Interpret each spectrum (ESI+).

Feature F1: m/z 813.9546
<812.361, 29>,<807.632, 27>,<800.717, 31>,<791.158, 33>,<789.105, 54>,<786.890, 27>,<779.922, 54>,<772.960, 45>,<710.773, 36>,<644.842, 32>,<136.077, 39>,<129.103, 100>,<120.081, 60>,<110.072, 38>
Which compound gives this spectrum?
Low-mass fragments fit 129.103 C6H13N2O+, 120.081 C8H10N+. The spectrum may be mixed. Observed at 15.1 min. Energy setting: 15.

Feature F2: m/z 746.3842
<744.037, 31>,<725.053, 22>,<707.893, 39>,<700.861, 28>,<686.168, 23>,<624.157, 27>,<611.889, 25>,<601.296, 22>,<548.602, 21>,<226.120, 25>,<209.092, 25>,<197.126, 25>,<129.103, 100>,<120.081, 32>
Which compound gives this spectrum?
Low-mass fragments fit 129.103 C6H13N2O+, 120.081 C8H10N+. The spectrum may be mixed. Observed at 15.1 min. Energy setting: 15.

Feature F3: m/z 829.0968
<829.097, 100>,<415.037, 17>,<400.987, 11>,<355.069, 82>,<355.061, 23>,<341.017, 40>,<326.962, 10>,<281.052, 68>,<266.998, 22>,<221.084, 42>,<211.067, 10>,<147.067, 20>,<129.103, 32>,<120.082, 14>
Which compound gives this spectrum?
Low-mass fragments fit 129.103 C6H13N2O+. The spectrum may be mixed. Observed at 15.2 min. Energy setting: 15.

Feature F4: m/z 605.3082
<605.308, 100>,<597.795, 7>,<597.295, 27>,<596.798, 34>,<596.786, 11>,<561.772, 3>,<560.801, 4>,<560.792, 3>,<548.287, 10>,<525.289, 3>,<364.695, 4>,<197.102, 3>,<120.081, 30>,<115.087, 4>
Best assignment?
Likely multiply charged ion. Another ion of the same compound would help confirm this. The spectrum may be mixed. Observed at 15.2 min. Energy setting: 15.

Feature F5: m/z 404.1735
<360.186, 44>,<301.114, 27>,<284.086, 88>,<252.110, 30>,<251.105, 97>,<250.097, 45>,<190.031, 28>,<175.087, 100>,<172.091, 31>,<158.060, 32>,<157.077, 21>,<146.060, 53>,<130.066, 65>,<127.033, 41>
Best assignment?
Mass differences fit CO2 to 360.186. Low-mass fragments fit 130.066 C9H8N+. Observed at 15.4 min. Energy setting: 15.

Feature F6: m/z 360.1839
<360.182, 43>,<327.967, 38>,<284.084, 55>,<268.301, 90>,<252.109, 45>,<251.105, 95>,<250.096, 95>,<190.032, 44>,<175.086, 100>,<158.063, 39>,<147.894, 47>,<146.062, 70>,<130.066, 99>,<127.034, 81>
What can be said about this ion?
Not annotated. Observed at 15.4 min. Energy setting: 15.

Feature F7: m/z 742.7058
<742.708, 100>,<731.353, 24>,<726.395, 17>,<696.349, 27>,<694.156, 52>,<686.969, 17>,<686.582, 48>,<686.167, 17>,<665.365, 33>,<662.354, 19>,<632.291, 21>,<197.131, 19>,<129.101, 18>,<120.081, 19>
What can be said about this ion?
Low-mass fragments fit 120.081 C8H10N+. The spectrum may be mixed. Observed at 15.4 min. Energy setting: 15.

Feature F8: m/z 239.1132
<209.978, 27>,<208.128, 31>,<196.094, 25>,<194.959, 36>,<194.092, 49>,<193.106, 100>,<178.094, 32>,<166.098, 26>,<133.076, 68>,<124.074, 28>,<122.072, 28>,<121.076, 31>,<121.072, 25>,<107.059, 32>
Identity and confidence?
Mass differences fit CH3NO to 194.092. Low-mass fragments fit 133.076 C8H9N2+, 121.076 C7H9N2+. Observed at 15.5 min. Energy setting: 15.

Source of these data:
Acquired on: Waters SYNAPT G2-S
